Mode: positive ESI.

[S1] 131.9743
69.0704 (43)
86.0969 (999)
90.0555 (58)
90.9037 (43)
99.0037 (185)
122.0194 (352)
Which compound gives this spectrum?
Not annotated. Retention 1.6 min.

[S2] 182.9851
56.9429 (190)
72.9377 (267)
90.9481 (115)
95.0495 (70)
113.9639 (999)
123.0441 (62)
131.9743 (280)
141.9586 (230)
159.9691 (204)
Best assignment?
Likely inorganic or metal-containing ion. Confidence 0.80. Retention 1.7 min.

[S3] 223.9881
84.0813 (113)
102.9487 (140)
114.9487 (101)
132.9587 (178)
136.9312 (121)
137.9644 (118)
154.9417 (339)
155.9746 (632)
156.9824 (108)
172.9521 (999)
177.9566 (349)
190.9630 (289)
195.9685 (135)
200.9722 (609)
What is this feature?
Likely inorganic or metal-containing ion. Confidence 0.80. Retention 1.7 min.

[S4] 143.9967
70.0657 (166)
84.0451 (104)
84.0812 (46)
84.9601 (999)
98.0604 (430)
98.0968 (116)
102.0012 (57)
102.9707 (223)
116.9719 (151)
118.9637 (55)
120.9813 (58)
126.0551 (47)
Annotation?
Reads as calcium adduct ion (CaC4H5N2Na+). This scan alone may not settle the call. Confidence 0.78. Retention 1.7 min.

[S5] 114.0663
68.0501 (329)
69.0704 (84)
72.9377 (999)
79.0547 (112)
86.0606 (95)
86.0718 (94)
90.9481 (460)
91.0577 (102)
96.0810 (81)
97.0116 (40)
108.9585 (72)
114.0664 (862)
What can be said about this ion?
Best ion formula, uncertain: C4H8N3O+. Retention 1.7 min.

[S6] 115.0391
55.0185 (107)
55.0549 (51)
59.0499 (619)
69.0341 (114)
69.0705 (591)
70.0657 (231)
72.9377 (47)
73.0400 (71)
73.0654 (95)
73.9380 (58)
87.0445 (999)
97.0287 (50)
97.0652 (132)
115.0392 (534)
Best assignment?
Neutral losses: CO to 87.0445, CH2O2 to 69.0341, C2H4O2 to 55.0185. By mass alone: 87.0445 C4H7O2+, 73.0400 C2H5N2O+, 69.0341 C4H5O+, 59.0499 C3H7O+, 55.0549 C4H7+, 55.0185 C3H3O+. Retention 1.7 min.

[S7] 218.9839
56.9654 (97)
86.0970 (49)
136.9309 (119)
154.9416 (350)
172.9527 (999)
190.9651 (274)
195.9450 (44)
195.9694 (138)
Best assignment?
Likely inorganic or metal-containing ion. Confidence 0.80. Retention 1.7 min.

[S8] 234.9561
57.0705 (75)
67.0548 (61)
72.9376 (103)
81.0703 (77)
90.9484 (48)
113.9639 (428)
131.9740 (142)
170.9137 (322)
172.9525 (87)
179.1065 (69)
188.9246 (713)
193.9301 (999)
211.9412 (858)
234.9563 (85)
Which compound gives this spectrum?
Likely inorganic or metal-containing ion. Confidence 0.80. Retention 1.7 min.

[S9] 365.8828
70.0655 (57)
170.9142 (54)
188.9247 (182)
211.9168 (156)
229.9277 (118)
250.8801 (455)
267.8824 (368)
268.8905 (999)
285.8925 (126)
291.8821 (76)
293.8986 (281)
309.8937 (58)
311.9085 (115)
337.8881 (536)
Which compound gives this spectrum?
Likely inorganic or metal-containing ion. Confidence 0.80. Retention 1.7 min.

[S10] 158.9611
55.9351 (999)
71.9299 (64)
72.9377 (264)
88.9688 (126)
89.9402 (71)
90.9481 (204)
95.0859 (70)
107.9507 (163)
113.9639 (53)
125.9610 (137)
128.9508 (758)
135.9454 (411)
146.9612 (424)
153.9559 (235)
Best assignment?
Likely inorganic or metal-containing ion. Confidence 0.80. Retention 1.7 min.

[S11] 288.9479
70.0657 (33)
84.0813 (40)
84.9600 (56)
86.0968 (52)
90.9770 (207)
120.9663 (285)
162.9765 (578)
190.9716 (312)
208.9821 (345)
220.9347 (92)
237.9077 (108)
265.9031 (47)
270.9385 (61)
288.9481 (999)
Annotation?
[M+Na]+ of C3H8O10P2; best candidate, uncertain: 2,3-Bisphosphoglyceric acid, O=C(O)C(COP(=O)(O)O)OP(=O)(O)O. Confidence 0.69. Retention 1.8 min.
Ranked candidates for C3H8O10P2 [M+Na]+: 2,3-Bisphosphoglyceric acid, O=C(O)C(COP(=O)(O)O)OP(=O)(O)O: 0.69; 1,3-Bisphosphoglyceric acid, O=C(OP(=O)(O)O)C(O)COP(=O)(O)O: 0.08; something else: 0.23
Annotated peaks: 162.9765 = C2H5NaO5P+; 190.9716 = C3H5NaO6P+ (H3PO4 lost); 208.9821 = C3H7NaO7P+ (HPO3 lost); 270.9385 = C3H6NaO9P2+ (H2O lost); 288.9481 = C3H8NaO10P2+ (precursor)

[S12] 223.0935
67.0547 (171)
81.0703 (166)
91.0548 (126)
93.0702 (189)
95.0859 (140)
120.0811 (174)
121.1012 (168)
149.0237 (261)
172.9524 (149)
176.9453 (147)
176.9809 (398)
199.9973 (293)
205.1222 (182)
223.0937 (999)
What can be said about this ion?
By mass alone: 121.1012 C9H13+, 95.0859 C7H11+, 93.0702 C7H9+, 81.0703 C6H9+, 67.0547 C5H7+. Retention 1.8 min.

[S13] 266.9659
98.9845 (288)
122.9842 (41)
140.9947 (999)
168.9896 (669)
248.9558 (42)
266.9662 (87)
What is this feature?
Tentatively 2,3-Bisphosphoglyceric acid, O=C(O)C(COP(=O)(O)O)OP(=O)(O)O or a related isomer (C3H8O10P2, [M+H]+). Class: Organic phosphonic acids and derivatives. Confidence 0.63. Retention 1.8 min.
Ranked candidates for C3H8O10P2 [M+H]+: 2,3-Bisphosphoglyceric acid, O=C(O)C(COP(=O)(O)O)OP(=O)(O)O: 0.48; 1,3-Bisphosphoglyceric acid, O=C(OP(=O)(O)O)C(O)COP(=O)(O)O: 0.09; (1,2-dihydroxy-3-oxo-3-phosphonooxypropyl)phosphonic acid, O=C(OP(=O)(O)O)C(O)C(O)P(=O)(O)O: 0.03; something else: 0.40
Annotated peaks: 98.9845 = H4O4P+; 122.9842 = C2H4O4P+; 140.9947 = C2H6O5P+; 168.9896 = C3H6O6P+ (H3PO4 lost); 248.9558 = C3H7O9P2+ (H2O lost); 266.9662 = C3H9O10P2+ (precursor)

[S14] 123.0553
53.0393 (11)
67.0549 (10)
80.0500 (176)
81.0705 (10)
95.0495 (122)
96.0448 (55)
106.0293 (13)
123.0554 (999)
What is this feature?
[M+H]+ of C6H6N2O; best candidate, uncertain: Nicotinamide, NC(=O)c1cccnc1. Class: Pyridines and derivatives. Confidence 0.62. Retention 1.8 min.
Ranked candidates for C6H6N2O [M+H]+: Nicotinamide, NC(=O)c1cccnc1: 0.62; something else: 0.38
Annotated peaks: 53.0393 = C4H5+ (C2H2N2O lost); 67.0549 = C5H7+ (CN2O lost); 80.0500 = C5H6N+ (HNCO lost); 96.0448 = C5H6NO+ (HCN lost); 106.0293 = C6H4NO+ (NH3 lost); 123.0554 = C6H7N2O+ (precursor)

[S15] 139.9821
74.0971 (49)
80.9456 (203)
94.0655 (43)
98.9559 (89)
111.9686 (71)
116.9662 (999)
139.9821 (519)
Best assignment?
Likely inorganic or metal-containing ion. Confidence 0.80. Retention 1.8 min.

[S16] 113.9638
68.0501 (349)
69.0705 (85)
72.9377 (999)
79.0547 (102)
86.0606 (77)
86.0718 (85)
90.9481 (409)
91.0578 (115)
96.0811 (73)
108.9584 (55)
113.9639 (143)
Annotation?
Reads as iron adduct ion (FeC2H4NO+). Confidence 0.97. Retention 1.8 min.

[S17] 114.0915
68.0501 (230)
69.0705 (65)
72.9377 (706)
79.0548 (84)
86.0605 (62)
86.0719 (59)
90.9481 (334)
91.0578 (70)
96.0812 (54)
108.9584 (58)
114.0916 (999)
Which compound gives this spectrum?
C6H12NO+; most likely C6H11NO as [M+H]+. No structure assigned. Retention 1.8 min.

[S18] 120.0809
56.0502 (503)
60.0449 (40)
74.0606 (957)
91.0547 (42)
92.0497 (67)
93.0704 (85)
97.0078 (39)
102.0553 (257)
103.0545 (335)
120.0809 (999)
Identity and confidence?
Composition C8H10N+; not identified further. This scan alone may not settle the call. Retention 1.8 min.

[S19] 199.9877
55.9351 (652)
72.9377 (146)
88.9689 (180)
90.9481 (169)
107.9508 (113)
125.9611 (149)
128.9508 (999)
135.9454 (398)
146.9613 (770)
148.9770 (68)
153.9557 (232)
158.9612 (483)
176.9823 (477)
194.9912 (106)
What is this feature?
Likely inorganic or metal-containing ion. Confidence 0.80. Retention 1.9 min.

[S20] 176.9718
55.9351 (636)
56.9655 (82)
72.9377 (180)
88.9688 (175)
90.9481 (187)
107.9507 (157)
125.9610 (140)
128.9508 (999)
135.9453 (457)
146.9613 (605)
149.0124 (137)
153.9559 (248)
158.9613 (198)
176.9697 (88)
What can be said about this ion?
Likely inorganic or metal-containing ion. Confidence 0.80. Retention 1.9 min.

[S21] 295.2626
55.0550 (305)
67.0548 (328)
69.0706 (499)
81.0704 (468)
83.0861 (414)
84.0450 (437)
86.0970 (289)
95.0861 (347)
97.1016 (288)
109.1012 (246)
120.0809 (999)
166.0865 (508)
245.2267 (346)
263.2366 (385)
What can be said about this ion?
Neutral losses: CH4O to 263.2366. By mass alone: 109.1012 C8H13+, 97.1016 C7H13+, 95.0861 C7H11+, 86.0970 C5H12N+, 84.0450 C4H6NO+, 83.0861 C6H11+, 81.0704 C6H9+, 69.0706 C5H9+, 67.0548 C5H7+, 55.0550 C4H7+. Retention 1.9 min.

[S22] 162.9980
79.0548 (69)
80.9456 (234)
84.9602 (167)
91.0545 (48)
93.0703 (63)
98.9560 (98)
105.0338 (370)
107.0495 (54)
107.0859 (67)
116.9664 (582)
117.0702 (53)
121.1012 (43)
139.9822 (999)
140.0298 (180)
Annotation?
Likely inorganic or metal-containing ion. This scan alone may not settle the call. Confidence 0.78. Retention 1.9 min.

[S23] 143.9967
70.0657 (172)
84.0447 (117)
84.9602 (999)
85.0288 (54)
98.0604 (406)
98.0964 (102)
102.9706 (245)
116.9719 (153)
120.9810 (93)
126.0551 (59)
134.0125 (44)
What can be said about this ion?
Reads as calcium adduct ion (CaC4H5N2Na+). This scan alone may not settle the call. Confidence 0.78. Retention 1.9 min.

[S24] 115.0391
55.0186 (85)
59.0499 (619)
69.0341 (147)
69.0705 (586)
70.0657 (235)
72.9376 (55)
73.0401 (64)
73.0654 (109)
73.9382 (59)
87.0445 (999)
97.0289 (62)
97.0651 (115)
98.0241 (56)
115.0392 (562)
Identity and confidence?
Neutral losses: CO to 87.0445, CH2O2 to 69.0341. By mass alone: 97.0289 C5H5O2+, 87.0445 C4H7O2+, 73.0401 C2H5N2O+, 69.0341 C4H5O+, 59.0499 C3H7O+, 55.0186 C3H3O+. Retention 1.9 min.

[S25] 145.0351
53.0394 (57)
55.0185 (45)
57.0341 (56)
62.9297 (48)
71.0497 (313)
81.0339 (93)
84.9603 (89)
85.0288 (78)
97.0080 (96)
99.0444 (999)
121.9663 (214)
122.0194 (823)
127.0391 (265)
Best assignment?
No annotation. Retention 1.9 min.

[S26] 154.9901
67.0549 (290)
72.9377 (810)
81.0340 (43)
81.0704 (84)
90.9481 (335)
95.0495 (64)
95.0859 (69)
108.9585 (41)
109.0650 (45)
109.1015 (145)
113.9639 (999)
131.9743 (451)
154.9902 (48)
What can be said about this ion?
Reads as iron adduct ion (FeC4H7N2O+). Confidence 0.95. Retention 1.9 min.

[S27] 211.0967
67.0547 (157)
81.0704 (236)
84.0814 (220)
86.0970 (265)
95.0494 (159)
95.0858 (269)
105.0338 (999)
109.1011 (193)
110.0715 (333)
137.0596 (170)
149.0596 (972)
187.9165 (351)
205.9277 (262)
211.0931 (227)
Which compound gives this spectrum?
By mass alone: 110.0715 C5H8N3+, 109.1011 C8H13+, 95.0858 C7H11+, 95.0494 C6H7O+, 81.0704 C6H9+, 67.0547 C5H7+. Retention 2.0 min.

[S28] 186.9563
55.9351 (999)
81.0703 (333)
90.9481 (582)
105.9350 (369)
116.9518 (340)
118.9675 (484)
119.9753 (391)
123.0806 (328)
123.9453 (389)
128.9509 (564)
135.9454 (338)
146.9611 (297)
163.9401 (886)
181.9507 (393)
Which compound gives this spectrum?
Likely inorganic or metal-containing ion. Confidence 0.80. Retention 2.0 min.

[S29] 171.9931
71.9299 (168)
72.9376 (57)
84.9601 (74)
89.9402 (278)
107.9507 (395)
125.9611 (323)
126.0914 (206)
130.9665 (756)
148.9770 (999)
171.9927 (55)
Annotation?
Likely inorganic or metal-containing ion. Confidence 0.80. Retention 2.0 min.

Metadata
Organism or sample type: Golden Syrian hamster
Acquired on: Q Exactive Plus
Health: infected with Leishmania donovani
Treatment: no antibiotics
Method: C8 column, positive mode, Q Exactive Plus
Material: spleen
Data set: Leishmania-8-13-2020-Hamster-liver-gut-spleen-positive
